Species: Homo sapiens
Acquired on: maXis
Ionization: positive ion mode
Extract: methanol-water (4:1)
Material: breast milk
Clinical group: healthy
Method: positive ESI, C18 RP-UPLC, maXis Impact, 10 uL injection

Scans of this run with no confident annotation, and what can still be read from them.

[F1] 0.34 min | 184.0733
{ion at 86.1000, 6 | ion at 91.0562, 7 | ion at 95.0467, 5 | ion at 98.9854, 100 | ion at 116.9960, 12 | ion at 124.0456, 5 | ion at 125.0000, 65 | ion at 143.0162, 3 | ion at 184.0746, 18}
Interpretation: The ion is C5H15NO4P+. A better scan would help confirm this.

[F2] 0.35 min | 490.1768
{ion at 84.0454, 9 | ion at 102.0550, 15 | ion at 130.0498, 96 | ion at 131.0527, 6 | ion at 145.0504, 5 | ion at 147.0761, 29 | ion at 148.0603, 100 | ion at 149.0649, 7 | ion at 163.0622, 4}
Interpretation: Likely magnesium adduct ion: MgC17H30N4O11+.

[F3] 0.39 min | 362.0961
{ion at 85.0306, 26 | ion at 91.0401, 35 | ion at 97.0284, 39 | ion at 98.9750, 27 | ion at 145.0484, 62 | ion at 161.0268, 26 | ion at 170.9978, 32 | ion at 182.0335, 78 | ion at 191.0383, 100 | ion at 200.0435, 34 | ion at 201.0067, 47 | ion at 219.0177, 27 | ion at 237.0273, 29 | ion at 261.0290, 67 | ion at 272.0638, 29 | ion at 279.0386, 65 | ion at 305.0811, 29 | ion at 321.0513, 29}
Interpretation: Mass differences fit C6H10O5 to 200.0435, C6H12O6 to 182.0335. Small ions: 97.0284 C5H5O2+. No formula scored well. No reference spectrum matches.

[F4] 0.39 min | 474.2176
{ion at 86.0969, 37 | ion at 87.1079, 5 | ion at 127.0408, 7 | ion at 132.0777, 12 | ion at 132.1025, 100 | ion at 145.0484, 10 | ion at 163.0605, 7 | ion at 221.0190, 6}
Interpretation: Small ions: 132.1025 C6H14NO2+, 86.0969 C5H12N+. No formula scored well. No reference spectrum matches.

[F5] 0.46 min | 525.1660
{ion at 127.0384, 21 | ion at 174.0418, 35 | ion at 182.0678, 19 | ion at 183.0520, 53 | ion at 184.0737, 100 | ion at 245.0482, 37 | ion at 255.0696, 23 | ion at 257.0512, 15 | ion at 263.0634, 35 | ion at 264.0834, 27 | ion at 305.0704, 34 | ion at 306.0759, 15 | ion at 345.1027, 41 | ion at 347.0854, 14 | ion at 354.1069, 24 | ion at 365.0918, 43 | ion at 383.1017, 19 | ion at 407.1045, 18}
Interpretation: Mass differences fit C6H12O6 to 345.1027. No formula scored well. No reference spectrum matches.

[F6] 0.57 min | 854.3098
{ion at 138.0548, 9 <C7H8NO2+> | ion at 163.0615, 3 | ion at 168.0655, 9 <C8H10NO3+> | ion at 186.0760, 8 <C8H12NO4+> | ion at 204.0868, 37 <C8H14NO5+> | ion at 365.1076, 15 <C14H21O11+> | ion at 366.1403, 15 <C14H24NO10+> | ion at 511.1633, 100 <C20H31O15+> | ion at 512.1686, 19 | ion at 513.1979, 4}
Interpretation: [M+H]+ of C32H55NO25; probably Glycan LNFP I, CC(=O)NC1C(OC2C(O)C(CO)OC(OC3C(CO)OC(O)C(O)C3O)C2O)OC(CO)C(O)C1OC1OC(CO)C(O)C(O)C1OC1OC(C)C(O)C(O)C1O or a near isomer. Class: Organooxygen compounds. A better scan would help confirm this.
Structure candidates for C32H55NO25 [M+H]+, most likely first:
CC(=O)NC1C(OC2C(CO)OC(OC3C(CO)OC(O)C(O)C3O)C(O)C2O)OC(CO)C(OC2OC(CO)C(O)C(O)C2O)C1OC1OC(C)C(O)C(O)C1O, p=0.04
Glycan LNFP III, CC(=O)NC1C(OC2C(O)C(CO)OC(OC3C(CO)OC(O)C(O)C3O)C2O)OC(CO)C(OC2OC(CO)C(O)C(O)C2O)C1OC1OC(C)C(O)C(O)C1O, p=0.04
Glycan LNFP I, CC(=O)NC1C(OC2C(O)C(CO)OC(OC3C(CO)OC(O)C(O)C3O)C2O)OC(CO)C(O)C1OC1OC(CO)C(O)C(O)C1OC1OC(C)C(O)C(O)C1O, p=0.04
Lacto-N-fucopentaose-2, CC(=O)NC1C(OC2C(O)C(CO)OC(OC(C(O)CO)C(O)C(O)C=O)C2O)OC(CO)C(OC2OC(C)C(O)C(O)C2O)C1OC1OC(CO)C(O)C(O)C1O, p=0.04
CC(=O)NC1C(OC2C(O)C(CO)OC(OC3C(CO)OC(O)C(O)C3O)C2O)OC(CO)C(OC2OC(C)C(O)C(O)C2O)C1OC1OC(CO)C(O)C(O)C1O, p=0.03
not listed, p=0.81

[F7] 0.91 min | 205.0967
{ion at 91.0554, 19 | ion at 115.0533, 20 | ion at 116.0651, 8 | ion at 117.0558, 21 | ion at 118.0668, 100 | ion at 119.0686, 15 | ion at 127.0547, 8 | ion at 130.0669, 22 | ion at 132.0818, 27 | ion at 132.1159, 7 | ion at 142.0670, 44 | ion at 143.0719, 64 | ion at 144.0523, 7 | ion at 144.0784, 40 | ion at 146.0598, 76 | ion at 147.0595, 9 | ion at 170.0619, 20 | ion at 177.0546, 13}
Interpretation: The ion is C11H13N2O2+. A better scan would help confirm this.

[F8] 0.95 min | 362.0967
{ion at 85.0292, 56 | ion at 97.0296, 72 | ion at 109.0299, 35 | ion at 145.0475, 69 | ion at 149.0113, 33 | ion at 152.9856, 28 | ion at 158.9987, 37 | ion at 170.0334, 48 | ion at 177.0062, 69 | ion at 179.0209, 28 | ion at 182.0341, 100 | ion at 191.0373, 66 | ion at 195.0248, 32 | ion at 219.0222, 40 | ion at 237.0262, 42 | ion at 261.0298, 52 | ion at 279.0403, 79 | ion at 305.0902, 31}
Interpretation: Mass differences fit C6H12O6 to 182.0341. Small ions: 85.0292 C4H5O2+. No formula scored well. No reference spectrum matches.

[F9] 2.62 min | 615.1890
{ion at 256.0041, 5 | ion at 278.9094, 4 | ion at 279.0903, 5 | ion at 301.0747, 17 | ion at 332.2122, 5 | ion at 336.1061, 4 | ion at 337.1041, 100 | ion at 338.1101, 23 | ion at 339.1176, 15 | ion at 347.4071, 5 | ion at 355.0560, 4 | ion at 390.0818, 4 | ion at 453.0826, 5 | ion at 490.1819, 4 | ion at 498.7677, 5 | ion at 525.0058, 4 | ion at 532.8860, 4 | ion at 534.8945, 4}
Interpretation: No formula scored well. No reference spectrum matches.

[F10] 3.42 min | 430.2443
{ion at 84.0809, 5 <C5H10N+> | ion at 102.0919, 9 <C5H12NO+> | ion at 115.0366, 8 | ion at 123.1158, 7 | ion at 149.0105, 5 | ion at 159.0655, 33 <C7H11O4+> | ion at 216.1241, 100 <C10H18NO4+> | ion at 217.1256, 12 | ion at 217.2274, 5 | ion at 231.0889, 5 | ion at 234.8967, 5 | ion at 242.1387, 5 <C12H20NO4+> | ion at 293.9965, 5 | ion at 301.1405, 5 | ion at 354.9062, 5 | ion at 374.9603, 5 | ion at 398.9163, 5 | ion at 430.2397, 10 <precursor>}
Interpretation: Best ion formula, uncertain: C21H36NO8+. A better scan would help confirm this.

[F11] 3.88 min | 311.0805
{ion at 92.0508, 9 | ion at 108.0450, 34 <C6H6NO+> | ion at 127.0499, 4 <C5H7N2O2+> | ion at 141.0531, 6 | ion at 154.0607, 16 <C6H8N3O2+ (piece *Nc1cc(OC)nc(OC)n1)> | ion at 155.0677, 6 | ion at 156.0119, 22 <C6H6NO2S+ (piece *S(=O)(=O)c1ccc(N)cc1)> | ion at 156.0768, 100 <C6H10N3O2+ (piece *Nc1cc(OC)nc(OC)n1)> | ion at 157.0485, 4 | ion at 157.0777, 8 | ion at 173.0573, 16 | ion at 218.0242, 8 <C6H8N3O4S+ (piece *S(=O)(=O)Nc1cc(OC)nc(OC)n1)> | ion at 230.0791, 7 | ion at 245.1020, 13 <C12H13N4O2+ (loss of H2O2S)> | ion at 311.0804, 14 <precursor>}
Interpretation: Likely Sulfadimethoxine, COc1cc(NS(=O)(=O)c2ccc(N)cc2)nc(OC)n1 (C12H14N4O4S, [M+H]+). Class: Benzene and substituted derivatives.
Structure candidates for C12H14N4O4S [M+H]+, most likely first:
Sulfadimethoxine, COc1cc(NS(=O)(=O)c2ccc(N)cc2)nc(OC)n1, p=0.78
sulphamoprine, COc1cc(OC)nc(NS(=O)(=O)c2ccc(N)cc2)n1, p=0.09
Sulfadoxine, COc1ncnc(NS(=O)(=O)c2ccc(N)cc2)c1OC, p=0.05
not listed, p=0.08

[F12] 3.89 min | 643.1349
{ion at 188.9538, 7 | ion at 200.1372, 5 <C7H19N3NaO2+> | ion at 217.9717, 4 | ion at 306.9645, 5 | ion at 327.9513, 4 | ion at 333.0645, 100 | ion at 334.0664, 16 | ion at 335.0598, 12 | ion at 345.9666, 4 | ion at 371.0560, 6 | ion at 443.9656, 5 | ion at 450.7356, 4 | ion at 474.5547, 5 | ion at 480.3596, 4 | ion at 504.9878, 5 | ion at 526.3918, 4 | ion at 539.0466, 5 | ion at 622.0308, 6}
Interpretation: The ion is C24H28N8NaO8S2+. A better scan would help confirm this.

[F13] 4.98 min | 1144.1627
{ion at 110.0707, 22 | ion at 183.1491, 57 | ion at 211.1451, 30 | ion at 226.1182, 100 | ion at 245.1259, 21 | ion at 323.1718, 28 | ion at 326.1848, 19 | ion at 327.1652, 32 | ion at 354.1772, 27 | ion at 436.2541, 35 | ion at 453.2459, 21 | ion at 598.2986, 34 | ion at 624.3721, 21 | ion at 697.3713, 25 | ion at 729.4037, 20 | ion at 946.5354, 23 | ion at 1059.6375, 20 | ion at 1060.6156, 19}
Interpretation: Small ions: 110.0707 C5H8N3+. No formula scored well. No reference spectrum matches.

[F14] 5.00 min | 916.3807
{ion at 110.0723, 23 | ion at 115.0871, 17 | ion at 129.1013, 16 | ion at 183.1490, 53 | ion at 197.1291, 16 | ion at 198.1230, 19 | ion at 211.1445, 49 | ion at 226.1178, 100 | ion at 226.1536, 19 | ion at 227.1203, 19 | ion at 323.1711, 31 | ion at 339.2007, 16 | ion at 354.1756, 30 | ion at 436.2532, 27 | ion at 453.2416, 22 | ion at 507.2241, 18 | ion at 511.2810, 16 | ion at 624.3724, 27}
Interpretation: Small ions: 115.0871 C5H11N2O+. No formula scored well. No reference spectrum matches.

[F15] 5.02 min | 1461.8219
{ion at 110.0683, 25 | ion at 183.1509, 24 | ion at 211.1434, 67 <C11H19N2O2+> | ion at 226.1171, 93 | ion at 323.1699, 41 | ion at 327.1664, 24 | ion at 339.2014, 26 | ion at 436.2576, 100 | ion at 440.2438, 26 | ion at 470.2473, 27 | ion at 511.3001, 20 | ion at 598.2999, 27 | ion at 624.3702, 29 | ion at 946.5455, 18 | ion at 1016.5773, 19 | ion at 1060.6294, 20 | ion at 1408.1034, 19 | ion at 1408.1760, 22}
Interpretation: Best ion formula, uncertain: C73H113N12O19+.

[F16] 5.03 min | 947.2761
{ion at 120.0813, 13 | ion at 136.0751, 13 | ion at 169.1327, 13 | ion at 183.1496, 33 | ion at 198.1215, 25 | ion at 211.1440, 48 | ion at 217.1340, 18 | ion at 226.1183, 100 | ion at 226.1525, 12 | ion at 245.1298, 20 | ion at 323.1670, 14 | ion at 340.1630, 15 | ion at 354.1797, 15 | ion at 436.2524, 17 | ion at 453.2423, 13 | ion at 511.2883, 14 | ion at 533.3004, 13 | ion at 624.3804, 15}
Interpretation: Small ions: 120.0813 C8H10N+. No formula scored well. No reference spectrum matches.

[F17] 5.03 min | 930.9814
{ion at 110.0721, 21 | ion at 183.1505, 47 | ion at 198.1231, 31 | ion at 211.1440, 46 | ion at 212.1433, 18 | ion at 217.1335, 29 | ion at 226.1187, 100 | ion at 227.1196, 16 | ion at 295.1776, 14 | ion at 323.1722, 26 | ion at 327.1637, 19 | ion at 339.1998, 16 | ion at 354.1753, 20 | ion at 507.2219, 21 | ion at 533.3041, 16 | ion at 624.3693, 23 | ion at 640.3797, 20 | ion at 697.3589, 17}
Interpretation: No formula scored well. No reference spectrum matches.

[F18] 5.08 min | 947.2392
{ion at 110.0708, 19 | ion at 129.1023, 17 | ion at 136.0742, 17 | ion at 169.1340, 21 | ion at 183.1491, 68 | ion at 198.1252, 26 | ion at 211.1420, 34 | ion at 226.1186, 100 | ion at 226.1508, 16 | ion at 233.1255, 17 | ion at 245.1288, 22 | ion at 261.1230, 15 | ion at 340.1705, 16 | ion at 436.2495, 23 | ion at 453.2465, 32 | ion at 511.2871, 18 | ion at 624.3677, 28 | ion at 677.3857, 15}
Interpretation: Small ions: 169.1340 C9H17N2O+, 129.1023 C6H13N2O+, 110.0708 C5H8N3+. No formula scored well. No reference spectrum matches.

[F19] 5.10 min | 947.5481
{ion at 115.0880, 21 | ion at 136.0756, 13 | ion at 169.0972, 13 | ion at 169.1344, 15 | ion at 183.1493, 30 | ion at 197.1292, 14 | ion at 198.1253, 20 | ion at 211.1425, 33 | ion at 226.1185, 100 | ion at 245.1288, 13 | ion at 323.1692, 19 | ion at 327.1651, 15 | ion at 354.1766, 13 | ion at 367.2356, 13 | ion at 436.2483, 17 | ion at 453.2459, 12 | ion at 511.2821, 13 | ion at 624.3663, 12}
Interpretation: Small ions: 169.0972 C8H13N2O2+. No formula scored well. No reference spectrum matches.

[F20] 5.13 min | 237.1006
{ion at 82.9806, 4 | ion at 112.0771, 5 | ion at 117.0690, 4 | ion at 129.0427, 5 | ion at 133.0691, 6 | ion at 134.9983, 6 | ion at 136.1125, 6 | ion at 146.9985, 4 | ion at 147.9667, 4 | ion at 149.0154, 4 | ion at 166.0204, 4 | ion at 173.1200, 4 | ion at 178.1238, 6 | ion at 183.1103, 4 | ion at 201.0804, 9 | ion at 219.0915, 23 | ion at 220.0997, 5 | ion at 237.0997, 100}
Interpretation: Mass differences fit 2 H2O to 201.0804. Small ions: 117.0690 C9H9+. Ranked ion formulas (unconfirmed): C7H17N4O3S+ (score 0.10, explains 41%). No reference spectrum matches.

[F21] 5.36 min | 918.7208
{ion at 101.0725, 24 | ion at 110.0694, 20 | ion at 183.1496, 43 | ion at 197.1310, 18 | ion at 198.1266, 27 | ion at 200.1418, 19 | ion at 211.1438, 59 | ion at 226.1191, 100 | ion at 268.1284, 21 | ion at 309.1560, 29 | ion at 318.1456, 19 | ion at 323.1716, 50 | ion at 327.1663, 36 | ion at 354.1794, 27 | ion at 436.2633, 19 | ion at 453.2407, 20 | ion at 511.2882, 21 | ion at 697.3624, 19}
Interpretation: No formula scored well. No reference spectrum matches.

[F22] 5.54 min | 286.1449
{ion at 115.0563, 12 | ion at 135.0447, 23 <C8H7O2+> | ion at 136.0754, 3 | ion at 143.0490, 23 <C10H7O+> | ion at 144.0550, 5 | ion at 159.0459, 6 | ion at 171.0466, 12 | ion at 173.0120, 3 | ion at 173.0587, 8 | ion at 201.0540, 100 <C12H9O3+ (loss of C5H11N)> | ion at 202.0594, 8 | ion at 203.0572, 3 | ion at 232.0777, 4 | ion at 259.0339, 4 | ion at 284.2334, 4}
Interpretation: The ion is C17H20NO3+. Class: Benzodioxoles. A better scan would help confirm this.

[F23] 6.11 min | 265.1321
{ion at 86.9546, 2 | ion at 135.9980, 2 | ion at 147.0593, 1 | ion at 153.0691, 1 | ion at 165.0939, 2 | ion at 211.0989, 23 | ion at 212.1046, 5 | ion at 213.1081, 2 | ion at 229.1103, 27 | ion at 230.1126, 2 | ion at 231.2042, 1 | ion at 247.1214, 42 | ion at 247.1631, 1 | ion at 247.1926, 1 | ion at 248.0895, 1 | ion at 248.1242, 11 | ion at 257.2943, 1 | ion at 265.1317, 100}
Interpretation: Mass differences fit H2O to 247.1214, 2 H2O to 229.1103. No formula scored well. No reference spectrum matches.

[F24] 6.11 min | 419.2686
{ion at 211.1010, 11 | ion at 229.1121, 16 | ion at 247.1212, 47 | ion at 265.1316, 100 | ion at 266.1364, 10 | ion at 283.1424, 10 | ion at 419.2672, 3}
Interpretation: Ranked ion formulas (unconfirmed): C19H39N4O4S+ (score 0.41, explains 77%). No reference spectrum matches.

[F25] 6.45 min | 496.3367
{ion at 124.9996, 9 <C2H6O4P+> | ion at 140.0394, 7 | ion at 149.0091, 7 | ion at 184.0734, 100 <C5H15NO4P+> | ion at 184.9449, 10 | ion at 185.0746, 8 | ion at 224.1335, 7 | ion at 249.9914, 7 | ion at 257.2171, 8 | ion at 258.2075, 8 <C14H28NO3+> | ion at 260.1569, 6 | ion at 275.1448, 11 | ion at 293.1619, 9 | ion at 309.1384, 9 | ion at 313.1739, 7 | ion at 331.2082, 7 | ion at 337.1628, 7 | ion at 384.0814, 7}
Interpretation: The ion is C24H51NO7P+. A better scan would help confirm this.
